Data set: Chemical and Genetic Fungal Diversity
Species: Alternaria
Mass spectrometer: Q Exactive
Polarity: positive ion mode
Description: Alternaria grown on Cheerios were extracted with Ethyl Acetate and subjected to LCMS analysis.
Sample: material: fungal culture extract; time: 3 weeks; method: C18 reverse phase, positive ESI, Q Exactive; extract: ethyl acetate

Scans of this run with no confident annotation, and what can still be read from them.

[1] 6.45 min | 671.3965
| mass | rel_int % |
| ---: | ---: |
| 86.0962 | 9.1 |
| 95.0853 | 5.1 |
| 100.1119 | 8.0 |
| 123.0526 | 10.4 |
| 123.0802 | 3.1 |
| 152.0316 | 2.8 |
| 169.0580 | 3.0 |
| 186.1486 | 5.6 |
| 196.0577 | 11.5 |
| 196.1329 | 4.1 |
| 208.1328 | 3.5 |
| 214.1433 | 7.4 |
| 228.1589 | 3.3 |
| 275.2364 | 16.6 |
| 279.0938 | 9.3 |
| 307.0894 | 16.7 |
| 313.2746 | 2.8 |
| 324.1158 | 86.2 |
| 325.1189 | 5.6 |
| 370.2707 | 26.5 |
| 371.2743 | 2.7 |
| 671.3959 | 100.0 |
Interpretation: Small ions: 100.1119 C6H14N+, 95.0853 C7H11+, 86.0962 C5H12N+. Formula: undetermined. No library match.

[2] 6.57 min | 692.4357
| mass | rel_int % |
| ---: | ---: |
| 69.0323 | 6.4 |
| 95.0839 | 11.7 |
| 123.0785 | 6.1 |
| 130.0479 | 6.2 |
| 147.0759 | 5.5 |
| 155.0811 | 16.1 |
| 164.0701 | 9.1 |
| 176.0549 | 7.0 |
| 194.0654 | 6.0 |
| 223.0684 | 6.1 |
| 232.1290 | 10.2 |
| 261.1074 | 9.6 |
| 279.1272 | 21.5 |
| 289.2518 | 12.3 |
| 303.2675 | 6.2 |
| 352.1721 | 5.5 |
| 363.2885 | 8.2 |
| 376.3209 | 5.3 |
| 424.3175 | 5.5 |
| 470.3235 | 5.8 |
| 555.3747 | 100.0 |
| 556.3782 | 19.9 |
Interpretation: Small ions: 155.0811 C7H11N2O2+, 147.0759 C5H11N2O3+. Formula: undetermined. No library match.

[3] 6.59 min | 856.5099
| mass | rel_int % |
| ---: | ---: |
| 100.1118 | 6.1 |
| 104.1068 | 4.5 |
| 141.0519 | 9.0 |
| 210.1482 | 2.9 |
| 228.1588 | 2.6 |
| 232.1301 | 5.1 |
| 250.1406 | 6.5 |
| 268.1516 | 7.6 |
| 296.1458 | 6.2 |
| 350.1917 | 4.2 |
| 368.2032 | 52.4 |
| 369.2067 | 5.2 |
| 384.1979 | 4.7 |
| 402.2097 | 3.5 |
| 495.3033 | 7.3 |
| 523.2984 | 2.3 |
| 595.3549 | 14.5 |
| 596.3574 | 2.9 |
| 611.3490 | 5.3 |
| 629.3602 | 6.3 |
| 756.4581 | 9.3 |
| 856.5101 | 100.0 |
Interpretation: Small ions: 104.1068 C5H14NO+, 100.1118 C6H14N+. Formula: undetermined. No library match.

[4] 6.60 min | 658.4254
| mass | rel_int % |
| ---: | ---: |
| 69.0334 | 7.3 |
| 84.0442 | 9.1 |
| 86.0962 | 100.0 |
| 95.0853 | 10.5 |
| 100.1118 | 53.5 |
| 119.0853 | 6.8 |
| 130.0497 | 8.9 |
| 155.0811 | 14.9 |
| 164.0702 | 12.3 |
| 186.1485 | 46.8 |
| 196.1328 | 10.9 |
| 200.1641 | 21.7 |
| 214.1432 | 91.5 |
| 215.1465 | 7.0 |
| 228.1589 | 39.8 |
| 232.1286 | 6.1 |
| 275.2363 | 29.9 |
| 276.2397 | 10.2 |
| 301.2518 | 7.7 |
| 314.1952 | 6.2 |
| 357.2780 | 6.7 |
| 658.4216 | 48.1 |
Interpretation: Tentative formulas, best first: C33H60N3O10+, score 0.71. Assuming C33H60N3O10+: fragments: 357.2780 C24H37O2+, 314.1952 C16H28NO5+, 301.2518 C21H33O+, 275.2363 C19H31O+, 232.1286 C9H18N3O4+, 228.1589 C12H22NO3+, 214.1432 C11H20NO3+, 200.1641 C11H22NO2+, 196.1328 C11H18NO2+, 186.1485 C10H20NO2+, 164.0702 C9H10NO2+, 155.0811 C7H11N2O2+, 130.0497 C5H8NO3+, 119.0853 C9H11+, 100.1118 C6H14N+, 95.0853 C7H11+, 86.0962 C5H12N+, 84.0442 C4H6NO+, 69.0334 C4H5O+. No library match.

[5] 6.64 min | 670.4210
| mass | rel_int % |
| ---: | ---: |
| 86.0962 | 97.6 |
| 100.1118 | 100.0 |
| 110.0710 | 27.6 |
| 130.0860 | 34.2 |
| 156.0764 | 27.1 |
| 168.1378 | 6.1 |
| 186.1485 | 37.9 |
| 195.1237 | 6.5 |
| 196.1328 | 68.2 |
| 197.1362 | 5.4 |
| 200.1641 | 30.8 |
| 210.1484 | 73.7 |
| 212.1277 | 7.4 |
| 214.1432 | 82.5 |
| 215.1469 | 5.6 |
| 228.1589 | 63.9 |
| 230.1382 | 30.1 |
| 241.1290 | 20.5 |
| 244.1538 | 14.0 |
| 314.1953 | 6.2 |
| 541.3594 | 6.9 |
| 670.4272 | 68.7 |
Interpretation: Small ions: 168.1378 C10H18NO+, 156.0764 C6H10N3O2+, 130.0860 C6H12NO2+, 110.0710 C5H8N3+, 100.1118 C6H14N+, 86.0962 C5H12N+. Commonly read as 110.0710 (histidine immonium), 86.0962 (leucine or isoleucine immonium), though other structures fit. Formula: undetermined. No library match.

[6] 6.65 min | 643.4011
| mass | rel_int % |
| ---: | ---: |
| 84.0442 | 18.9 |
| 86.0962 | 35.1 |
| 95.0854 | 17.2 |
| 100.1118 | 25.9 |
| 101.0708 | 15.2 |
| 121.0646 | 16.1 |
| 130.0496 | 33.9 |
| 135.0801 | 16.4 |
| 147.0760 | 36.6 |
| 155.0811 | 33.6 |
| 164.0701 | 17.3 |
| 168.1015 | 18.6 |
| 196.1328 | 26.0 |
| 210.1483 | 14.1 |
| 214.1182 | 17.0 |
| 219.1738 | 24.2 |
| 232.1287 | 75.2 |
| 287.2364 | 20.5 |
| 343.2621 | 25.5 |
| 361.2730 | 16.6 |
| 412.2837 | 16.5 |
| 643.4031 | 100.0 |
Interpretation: Tentative formulas, best first: C30H55N6O9+, score 0.56. Top candidate: [M+H]+ of C30H54N6O9. Assuming C30H55N6O9+: fragment formulas: 361.2730 C23H37O3+, 343.2621 C23H35O2+, 287.2364 C20H31O+, 232.1287 C9H18N3O4+, 219.1738 C15H23O+, 214.1182 C9H16N3O3+, 210.1483 C12H20NO2+, 196.1328 C11H18NO2+, 168.1015 C9H14NO2+, 164.0701 C9H10NO2+, 155.0811 C7H11N2O2+, 147.0760 C5H11N2O3+, 135.0801 C9H11O+, 130.0496 C5H8NO3+, 121.0646 C8H9O+, 101.0708 C4H9N2O+, 100.1118 C6H14N+, 95.0854 C7H11+, 86.0962 C5H12N+, 84.0442 C4H6NO+. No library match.

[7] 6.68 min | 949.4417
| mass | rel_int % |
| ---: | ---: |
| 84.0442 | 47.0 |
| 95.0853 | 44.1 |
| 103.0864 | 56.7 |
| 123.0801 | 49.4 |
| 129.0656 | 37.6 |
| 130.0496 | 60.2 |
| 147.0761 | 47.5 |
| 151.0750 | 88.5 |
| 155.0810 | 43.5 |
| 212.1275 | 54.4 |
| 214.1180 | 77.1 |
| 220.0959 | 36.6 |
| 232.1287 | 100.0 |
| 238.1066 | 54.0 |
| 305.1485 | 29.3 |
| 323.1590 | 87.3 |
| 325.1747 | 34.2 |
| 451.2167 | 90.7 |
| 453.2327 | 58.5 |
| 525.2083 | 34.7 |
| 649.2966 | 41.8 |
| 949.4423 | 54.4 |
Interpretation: Small ions: 155.0810 C7H11N2O2+, 147.0761 C5H11N2O3+, 130.0496 C5H8NO3+, 129.0656 C5H9N2O2+, 123.0801 C8H11O+, 103.0864 C4H11N2O+, 95.0853 C7H11+, 84.0442 C4H6NO+. Commonly read as 84.0442 (glutamate or glutamine fragment), though other structures fit. Formula: undetermined. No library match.

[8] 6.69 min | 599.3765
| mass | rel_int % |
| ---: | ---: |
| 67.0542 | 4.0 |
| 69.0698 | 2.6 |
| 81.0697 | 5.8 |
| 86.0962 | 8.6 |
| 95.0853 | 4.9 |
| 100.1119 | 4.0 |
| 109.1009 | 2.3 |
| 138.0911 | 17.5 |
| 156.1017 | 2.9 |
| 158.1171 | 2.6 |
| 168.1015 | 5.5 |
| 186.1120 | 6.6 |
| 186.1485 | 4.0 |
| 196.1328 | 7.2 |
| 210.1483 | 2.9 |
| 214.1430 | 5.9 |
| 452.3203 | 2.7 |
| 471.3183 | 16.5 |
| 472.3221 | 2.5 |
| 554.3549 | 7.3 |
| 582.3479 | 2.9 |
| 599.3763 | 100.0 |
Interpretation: Ion formula probably C31H52N4NaO6+. Another ion of the same compound would help confirm this.
Peaks: 599.3763: precursor | 582.3479: C31H49N3NaO6+ (NH3 lost) | 554.3549: C30H49N3NaO5+ (CH3NO lost) | 214.1430: C11H20NO3+ | 210.1483: C12H20NO2+ | 196.1328: C11H18NO2+ | 186.1485: C10H20NO2+ | 186.1120: C9H16NO3+ | 168.1015: C9H14NO2+ | 158.1171: C8H16NO2+ | 156.1017: C8H14NO2+ | 138.0911: C8H12NO+ | 109.1009: C8H13+ | 100.1119: C6H14N+ | 95.0853: C7H11+ | 86.0962: C5H12N+ | 81.0697: C6H9+ | 69.0698: C5H9+ | 67.0542: C5H7+

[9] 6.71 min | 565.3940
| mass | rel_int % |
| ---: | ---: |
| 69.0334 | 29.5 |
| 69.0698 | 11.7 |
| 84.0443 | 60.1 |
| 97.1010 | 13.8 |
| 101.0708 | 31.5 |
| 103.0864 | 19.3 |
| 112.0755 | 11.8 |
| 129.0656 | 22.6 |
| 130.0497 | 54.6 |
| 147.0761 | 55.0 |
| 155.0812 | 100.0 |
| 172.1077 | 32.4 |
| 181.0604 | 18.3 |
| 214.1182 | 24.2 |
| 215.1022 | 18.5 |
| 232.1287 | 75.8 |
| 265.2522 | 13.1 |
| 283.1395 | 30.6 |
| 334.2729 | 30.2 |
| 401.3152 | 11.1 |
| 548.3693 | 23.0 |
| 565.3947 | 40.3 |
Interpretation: Ion formula probably C30H53N4O6+. Likely class: Carboxylic acids and derivatives.
Peaks: 565.3947: precursor | 548.3693: C30H50N3O6+ (NH3 lost) | 401.3152: C25H41N2O2+ | 334.2729: C21H36NO2+ | 283.1395: C12H19N4O4+ | 265.2522: C18H33O+ | 232.1287: C9H18N3O4+ | 215.1022: C9H15N2O4+ | 214.1182: C9H16N3O3+ | 181.0604: C8H9N2O3+ | 172.1077: C7H14N3O2+ | 155.0812: C7H11N2O2+ | 147.0761: C5H11N2O3+ | 130.0497: C5H8NO3+ | 129.0656: C5H9N2O2+ | 112.0755: C6H10NO+ | 103.0864: C4H11N2O+ | 101.0708: C4H9N2O+ | 97.1010: C7H13+ | 84.0443: C4H6NO+ | 69.0698: C5H9+ | 69.0334: C4H5O+

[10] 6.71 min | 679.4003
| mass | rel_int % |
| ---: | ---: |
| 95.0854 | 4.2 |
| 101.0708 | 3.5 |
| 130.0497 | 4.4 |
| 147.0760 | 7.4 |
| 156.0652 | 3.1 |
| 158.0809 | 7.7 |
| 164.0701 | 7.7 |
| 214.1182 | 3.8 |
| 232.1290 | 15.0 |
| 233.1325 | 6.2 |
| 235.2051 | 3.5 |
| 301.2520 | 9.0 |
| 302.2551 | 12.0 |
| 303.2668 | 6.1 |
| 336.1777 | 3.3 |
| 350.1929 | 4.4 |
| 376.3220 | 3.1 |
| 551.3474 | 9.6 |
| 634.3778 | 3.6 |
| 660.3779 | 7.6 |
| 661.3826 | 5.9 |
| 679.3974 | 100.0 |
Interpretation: Precursor loses CH3NO to 634.3778. Small ions: 158.0809 C7H12NO3+, 156.0652 C7H10NO3+, 147.0760 C5H11N2O3+, 130.0497 C5H8NO3+, 101.0708 C4H9N2O+, 95.0854 C7H11+. Formula: undetermined. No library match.

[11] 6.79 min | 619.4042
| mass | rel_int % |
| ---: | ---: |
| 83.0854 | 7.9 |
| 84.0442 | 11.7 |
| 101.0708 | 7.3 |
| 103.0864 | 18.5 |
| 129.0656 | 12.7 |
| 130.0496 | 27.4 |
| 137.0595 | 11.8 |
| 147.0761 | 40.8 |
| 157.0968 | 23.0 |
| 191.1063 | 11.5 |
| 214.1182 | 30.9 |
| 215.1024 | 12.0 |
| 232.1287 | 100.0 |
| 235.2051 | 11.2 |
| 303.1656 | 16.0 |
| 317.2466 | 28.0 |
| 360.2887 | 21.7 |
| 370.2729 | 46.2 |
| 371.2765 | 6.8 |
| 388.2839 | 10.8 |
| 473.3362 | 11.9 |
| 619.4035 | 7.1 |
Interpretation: C33H55N4O7+; most likely C33H54N4O7 as [M+H]+. No structure assigned.
Peaks: 619.4035: precursor | 473.3362: C28H45N2O4+ | 388.2839: C24H38NO3+ | 370.2729: C24H36NO2+ | 360.2887: C23H38NO2+ | 317.2466: C21H33O2+ | 303.1656: C12H23N4O5+ | 235.2051: C16H27O+ | 232.1287: C9H18N3O4+ | 215.1024: C9H15N2O4+ | 214.1182: C9H16N3O3+ | 191.1063: C12H15O2+ | 157.0968: C7H13N2O2+ | 147.0761: C5H11N2O3+ | 137.0595: C8H9O2+ | 130.0496: C5H8NO3+ | 129.0656: C5H9N2O2+ | 103.0864: C4H11N2O+ | 101.0708: C4H9N2O+ | 84.0442: C4H6NO+ | 83.0854: C6H11+

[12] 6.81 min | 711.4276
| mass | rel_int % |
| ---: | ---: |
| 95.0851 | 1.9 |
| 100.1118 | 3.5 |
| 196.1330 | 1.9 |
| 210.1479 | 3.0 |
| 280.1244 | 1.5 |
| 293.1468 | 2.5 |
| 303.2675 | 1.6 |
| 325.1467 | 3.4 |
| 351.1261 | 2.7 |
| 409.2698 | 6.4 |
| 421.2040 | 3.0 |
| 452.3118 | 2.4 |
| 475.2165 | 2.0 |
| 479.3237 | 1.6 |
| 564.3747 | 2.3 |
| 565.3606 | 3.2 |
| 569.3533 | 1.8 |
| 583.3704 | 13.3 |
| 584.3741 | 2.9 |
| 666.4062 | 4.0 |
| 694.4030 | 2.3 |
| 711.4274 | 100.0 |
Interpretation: Precursor loses NH3 to 694.4030, CH3NO to 666.4062. Small ions: 100.1118 C6H14N+, 95.0851 C7H11+. Tentative formulas, best first: C37H60N4NaO8+, score 0.17. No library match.

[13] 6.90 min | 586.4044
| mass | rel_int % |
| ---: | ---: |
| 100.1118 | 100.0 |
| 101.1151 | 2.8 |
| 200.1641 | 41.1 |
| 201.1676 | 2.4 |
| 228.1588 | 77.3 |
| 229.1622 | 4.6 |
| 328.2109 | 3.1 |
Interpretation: C30H56N3O8+; most likely C30H55N3O8 as [M+H]+. No structure assigned. Likely class: Peptidomimetics.
Peaks: 228.1588: C12H22NO3+ | 200.1641: C11H22NO2+ | 100.1118: C6H14N+

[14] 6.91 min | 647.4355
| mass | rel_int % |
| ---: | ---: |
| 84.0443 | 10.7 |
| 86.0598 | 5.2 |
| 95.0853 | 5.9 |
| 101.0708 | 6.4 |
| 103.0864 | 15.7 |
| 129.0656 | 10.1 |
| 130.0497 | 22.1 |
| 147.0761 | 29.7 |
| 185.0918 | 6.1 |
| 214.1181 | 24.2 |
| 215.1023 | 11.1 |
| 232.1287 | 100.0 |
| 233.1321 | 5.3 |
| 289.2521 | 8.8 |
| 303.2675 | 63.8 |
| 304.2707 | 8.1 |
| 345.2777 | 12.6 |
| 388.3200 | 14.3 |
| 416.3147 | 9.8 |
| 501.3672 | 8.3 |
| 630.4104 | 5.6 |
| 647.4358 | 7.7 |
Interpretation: Ion formula probably C35H59N4O7+.
Peaks: 647.4358: precursor | 630.4104: C35H56N3O7+ (NH3 lost) | 501.3672: C30H49N2O4+ | 416.3147: C26H42NO3+ | 388.3200: C25H42NO2+ | 345.2777: C23H37O2+ | 303.2675: C21H35O+ | 289.2521: C20H33O+ | 232.1287: C9H18N3O4+ | 215.1023: C9H15N2O4+ | 214.1181: C9H16N3O3+ | 185.0918: C8H13N2O3+ | 147.0761: C5H11N2O3+ | 130.0497: C5H8NO3+ | 129.0656: C5H9N2O2+ | 103.0864: C4H11N2O+ | 101.0708: C4H9N2O+ | 95.0853: C7H11+ | 86.0598: C4H8NO+ | 84.0443: C4H6NO+

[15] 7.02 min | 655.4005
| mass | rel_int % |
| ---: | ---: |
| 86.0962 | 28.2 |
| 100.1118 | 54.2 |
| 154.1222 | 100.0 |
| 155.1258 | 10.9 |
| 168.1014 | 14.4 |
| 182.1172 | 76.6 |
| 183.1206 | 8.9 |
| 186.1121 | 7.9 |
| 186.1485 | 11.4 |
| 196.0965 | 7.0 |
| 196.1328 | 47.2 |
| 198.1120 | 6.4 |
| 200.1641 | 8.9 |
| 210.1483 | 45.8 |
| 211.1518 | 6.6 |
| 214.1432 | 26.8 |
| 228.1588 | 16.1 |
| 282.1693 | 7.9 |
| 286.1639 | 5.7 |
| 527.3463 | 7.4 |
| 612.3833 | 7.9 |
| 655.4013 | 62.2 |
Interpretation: C34H56N4NaO7+; most likely C34H56N4O7 as [M+Na]+. No structure assigned. Another ion of the same compound would help confirm this.
Peaks: 655.4013: precursor | 286.1639: C14H24NO5+ | 282.1693: C15H24NO4+ | 228.1588: C12H22NO3+ | 214.1432: C11H20NO3+ | 210.1483: C12H20NO2+ | 200.1641: C11H22NO2+ | 198.1120: C10H16NO3+ | 196.1328: C11H18NO2+ | 196.0965: C10H14NO3+ | 186.1485: C10H20NO2+ | 186.1121: C9H16NO3+ | 182.1172: C10H16NO2+ | 168.1014: C9H14NO2+ | 154.1222: C9H16NO+ | 100.1118: C6H14N+ | 86.0962: C5H12N+
